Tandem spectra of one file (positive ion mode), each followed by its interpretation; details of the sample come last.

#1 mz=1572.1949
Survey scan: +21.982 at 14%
strong (>30%): 184.0740 [C5H15NO4P+]
medium (5-30%): 786.6044
weak (<5%): 125.0002
Result: Lipid PC 36:2 (C44H84NO8P, [2M+H]+); chains and positions are not fixed. This ion alone may not settle the call. Confidence 0.90. tR 680 s. CE 27.5.

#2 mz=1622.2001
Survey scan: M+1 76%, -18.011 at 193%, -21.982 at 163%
strong (>30%): 184.0740
medium (5-30%): 146.9819 [C2H5NaO4P+]
weak (<5%): 124.9997 185.0775 198.0888 288.7672 603.5363 625.5162 626.5203 786.6141 849.6340 925.1785 997.0937 1091.0735 1465.8816
Result: Best ion formula, uncertain: C90H172N2NaO16P2+. tR 681 s. CE 27.5.

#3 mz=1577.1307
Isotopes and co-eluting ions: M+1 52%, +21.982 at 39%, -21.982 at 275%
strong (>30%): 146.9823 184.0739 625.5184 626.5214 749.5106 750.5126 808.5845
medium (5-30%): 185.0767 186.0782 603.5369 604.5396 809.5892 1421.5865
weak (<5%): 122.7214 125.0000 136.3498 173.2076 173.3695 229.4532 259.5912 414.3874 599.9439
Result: Best ion formula, uncertain: C88H160N3O16P2+. This ion alone may not settle the call. Much of the strong signal is not assigned to this ion. tR 687 s. CE 27.5.

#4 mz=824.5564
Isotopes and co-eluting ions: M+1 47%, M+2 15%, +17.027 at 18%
strong (>30%): 162.9562 [C2H5KO4P+] 184.0740
medium (5-30%): 86.0967 [C5H12N+] 91.9505
weak (<5%): 765.4818
Result: Likely the lipid PC 36:2 (C44H84NO8P, [M+K]+). This ion alone may not settle the call. Confidence 0.87. tR 687 s. CE 27.5.

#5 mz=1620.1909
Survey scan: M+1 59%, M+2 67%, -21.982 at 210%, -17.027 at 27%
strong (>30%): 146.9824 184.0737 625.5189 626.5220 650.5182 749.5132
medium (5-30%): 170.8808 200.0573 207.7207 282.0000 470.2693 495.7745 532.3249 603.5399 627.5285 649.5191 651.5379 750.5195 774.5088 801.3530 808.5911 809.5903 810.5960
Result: Ion formula C92H169N2O16P2+; adduct and structure open. This ion alone may not settle the call. Much of the strong signal is not assigned to this ion. tR 688 s. CE 27.5.

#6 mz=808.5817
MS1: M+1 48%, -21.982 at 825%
strong (>30%): 86.0967 [C5H12N+] 146.9823 [C2H5NaO4P+] 625.5187
medium (5-30%): 603.5359 749.5113 [C41H75NaO8P+]
weak (<5%): 71.0857 81.0703 95.0858 [C7H11+] 109.1016 123.1172 184.0744 465.2379 [C23H39NaO6P+] 808.5895 [C44H84NNaO8P+ (precursor)]
Result: Best ion formula, uncertain: C44H84NNaO8P+. Class: Glycerophospholipids. Confidence 0.77. tR 690 s. CE 27.5.

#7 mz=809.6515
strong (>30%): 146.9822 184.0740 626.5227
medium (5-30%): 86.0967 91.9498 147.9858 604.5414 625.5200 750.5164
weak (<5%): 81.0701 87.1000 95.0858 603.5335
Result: Best ion formula, uncertain: C47H90N2O6P+. This ion alone may not settle the call. The spectrum may be mixed. tR 690 s. CE 27.5.

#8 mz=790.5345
strong (>30%): 184.0740 185.0776 186.0784
medium (5-30%): 120.9666 164.0088 [C2H8NNaO4P+] 187.0818 649.5200
weak (<5%): 86.0967 [C5H12N+] 91.9513 341.3063 627.5320
Result: Best ion formula, uncertain: C43H78NNaO8P+. This scan alone may not settle the call. Confidence 0.76. The spectrum may be mixed. tR 691 s. CE 27.5.

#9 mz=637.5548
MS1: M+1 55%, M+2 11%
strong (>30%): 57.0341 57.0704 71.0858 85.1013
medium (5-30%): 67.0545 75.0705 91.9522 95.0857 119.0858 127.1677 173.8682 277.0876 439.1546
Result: Formula candidates: C43H73O3+ 0.75. Top candidate: [M+H]+ of C43H72O3. Assuming C43H73O3+: fragment formulas: 119.0858 C9H11+, 95.0857 C7H11+, 85.1013 C6H13+, 71.0858 C5H11+, 67.0545 C5H7+, 57.0704 C4H9+, 57.0341 C3H5O+. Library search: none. tR 691 s. CE 27.5.

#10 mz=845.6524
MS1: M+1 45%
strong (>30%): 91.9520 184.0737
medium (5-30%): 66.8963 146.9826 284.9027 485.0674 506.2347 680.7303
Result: Likely the lipid SM 45:7;O2 (C50H89N2O6P, [M+H]+). Much of the strong signal is not assigned to this ion. tR 695 s. CE 27.5.

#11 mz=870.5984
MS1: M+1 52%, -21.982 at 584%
strong (>30%): 184.0740 687.5346
medium (5-30%): 86.0966 [C5H12N+] 91.9530 146.9822 [C2H5NaO4P+] 811.5234 [C46H77NaO8P+]
weak (<5%): 91.9478 665.5485
Result: Best ion formula, uncertain: C49H86NNaO8P+. Confidence 0.83. tR 697 s. CE 27.5.

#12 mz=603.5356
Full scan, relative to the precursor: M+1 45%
strong (>30%): 57.0704 [C4H9+] 67.0546 [C5H7+] 71.0859 [C5H11+] 81.0702 [C6H9+] 83.0859 [C6H11+] 85.1015 [C6H13+] 95.0859 [C7H11+] 109.1017 [C8H13+] 123.1171 [C9H15+] 603.5371 [C39H71O4+ (precursor)]
medium (5-30%): 55.0547 [C4H7+] 69.0702 [C5H9+] 79.0546 [C6H7+] 91.9505 93.0703 [C7H9+] 97.1017 [C7H13+] 107.0861 [C8H11+] 111.1174 [C8H15+] 119.0861 [C9H11+] 121.1021 [C9H13+] 133.1018 [C10H13+] 135.1173 [C10H15+] 137.1331 [C10H17+] 147.1175 [C11H15+] 161.1335 [C12H17+] 175.1487 [C13H19+] 263.2382 [C18H31O+] 267.2701 [C18H35O+]
Result: Likely formula C39H72O5 ([M+H-H2O]+, ion C39H71O4+). Confidence 0.86. tR 697 s. CE 27.5.

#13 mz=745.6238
strong (>30%): 184.0741 [C5H15NO4P+] 604.5404
medium (5-30%): 81.0702 [C6H9+] 95.0859 [C7H11+]
weak (<5%): 57.0704 [C4H9+] 67.0546 71.0859 [C5H11+] 83.0858 85.1015 86.0966 97.1018 109.1015 [C8H13+] 123.1173 185.0776 603.5395
Result: Likely formula C42H85N2O6P ([M+H]+, ion C42H86N2O6P+). Confidence 0.79. The spectrum may be mixed. tR 698 s. CE 27.5.

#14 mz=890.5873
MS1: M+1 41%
strong (>30%): 86.0967 [C5H12N+] 91.9527 146.9824 [C2H5NaO4P+] 184.0739 625.5248 [C41H69O4+] 749.5053
medium (5-30%): 115.1096 146.8952 808.5767 884.2776
Result: Best ion formula, uncertain: C48H86NNaO10P+. This ion alone may not settle the call. Confidence 0.71. tR 698 s. CE 27.5.

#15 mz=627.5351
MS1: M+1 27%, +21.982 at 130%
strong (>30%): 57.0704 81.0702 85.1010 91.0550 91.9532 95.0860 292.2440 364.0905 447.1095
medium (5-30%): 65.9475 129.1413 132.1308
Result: Best ion formula, uncertain: C41H71O4+. This scan alone may not settle the call. Much of the strong signal is not assigned to this ion. tR 701 s. CE 27.5.

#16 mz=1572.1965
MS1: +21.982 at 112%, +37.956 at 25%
strong (>30%): 184.0739 [C5H15NO4P+]
medium (5-30%): 830.0427
weak (<5%): 113.8889 115.8015 121.2116 121.5929 128.2852 146.9818 178.2349 200.0255 209.4371 234.5665 531.0909 625.5160
Result: Likely the lipid PC 36:2 (C44H84NO8P, [2M+H]+). This ion alone may not settle the call. Confidence 0.87. tR 703 s. CE 27.5.

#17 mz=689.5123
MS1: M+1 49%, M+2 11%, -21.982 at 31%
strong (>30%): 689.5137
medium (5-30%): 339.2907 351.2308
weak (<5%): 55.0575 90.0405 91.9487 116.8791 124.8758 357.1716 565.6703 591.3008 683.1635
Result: Best ion formula, uncertain: C43H70NaO5+. This ion alone may not settle the call. tR 704 s. CE 27.5.

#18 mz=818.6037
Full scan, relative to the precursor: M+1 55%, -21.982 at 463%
strong (>30%): 146.9823 184.0739 [C5H15NO4P+]
medium (5-30%): 57.0341 [C3H5O+] 57.0704 [C4H9+] 71.0858 [C5H11+] 85.1015 [C6H13+] 86.0967 [C5H12N+] 613.5579 [C41H73O3+] 635.5389 759.5314 [C45H76O7P+]
weak (<5%): 91.9542 818.5941
Result: Likely formula C48H84NO7P ([M+H]+, ion C48H85NO7P+). Class: Glycerophospholipids. This scan alone may not settle the call. Confidence 0.83. tR 704 s. CE 27.5.

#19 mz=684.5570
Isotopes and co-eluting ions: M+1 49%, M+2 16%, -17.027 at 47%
strong (>30%): 91.9540 339.2902 [C21H39O3+]
medium (5-30%): 59.9233 67.0548 [C5H7+] 69.0703 [C5H9+] 73.8892 81.0701 [C6H9+] 93.0704 [C7H9+] 95.0860 [C7H11+] 121.1020 [C9H13+] 133.1028 [C10H13+] 225.9714 390.7860 462.1164
Result: Best ion formula, uncertain: C43H74NO5+. tR 704 s. CE 27.5.

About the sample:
Species: Mus musculus
Instrument: Thermo Q Exactive Orbitrap
Study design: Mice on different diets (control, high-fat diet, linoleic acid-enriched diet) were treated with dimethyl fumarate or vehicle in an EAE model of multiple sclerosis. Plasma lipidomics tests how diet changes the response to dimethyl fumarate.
Treatment: dimethyl fumarate
Material: blood plasma
Medium: control diet
This injection: diet: ctrl; chromatography: Reversed phase; Thermo Acclaim C30 (150 x 2.1mm,3um)
Data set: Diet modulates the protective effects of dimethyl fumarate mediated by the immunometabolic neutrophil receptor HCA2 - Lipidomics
